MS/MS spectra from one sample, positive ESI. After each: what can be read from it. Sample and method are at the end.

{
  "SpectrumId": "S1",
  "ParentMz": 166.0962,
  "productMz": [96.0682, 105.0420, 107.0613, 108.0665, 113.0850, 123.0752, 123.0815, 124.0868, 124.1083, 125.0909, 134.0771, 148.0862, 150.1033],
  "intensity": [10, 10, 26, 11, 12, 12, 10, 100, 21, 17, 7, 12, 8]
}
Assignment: C8H12N3O+; most likely C8H11N3O as [M+H]+. No structure assigned. A better scan would help confirm this. RT 736 s.
Candidates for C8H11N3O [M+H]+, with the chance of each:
  7% CC(=O)Nc1nc(N)ccc1C (in silico)
  3% CC(=O)Nc1cc(C)cc(N)n1 (in silico)
  90% something else
Annotated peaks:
  124.0868 = C6H10N3+ loss of C2H2O
  148.0862 = C8H10N3+ loss of H2O

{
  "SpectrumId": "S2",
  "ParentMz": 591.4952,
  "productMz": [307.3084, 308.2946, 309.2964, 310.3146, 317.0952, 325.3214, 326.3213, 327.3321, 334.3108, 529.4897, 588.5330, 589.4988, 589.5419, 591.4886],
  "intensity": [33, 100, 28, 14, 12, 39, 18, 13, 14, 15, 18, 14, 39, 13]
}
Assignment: Not annotated. RT 766 s.

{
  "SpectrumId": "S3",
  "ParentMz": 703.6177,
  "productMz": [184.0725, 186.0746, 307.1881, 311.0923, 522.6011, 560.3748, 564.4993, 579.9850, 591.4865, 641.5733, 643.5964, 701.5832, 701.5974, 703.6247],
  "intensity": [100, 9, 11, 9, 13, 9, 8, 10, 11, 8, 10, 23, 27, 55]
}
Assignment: Mass differences fit C2H4O2 to 643.5964. RT 771 s.

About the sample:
Source: Homo sapiens
Instrument: maXis
Dose: pH 6.5
Material: cystic fibrosis sputum
Treatment: culture in medium at set pH
Clinical group: cystic fibrosis
Dataset: WinCF pH Experiment Dec 2015
Repository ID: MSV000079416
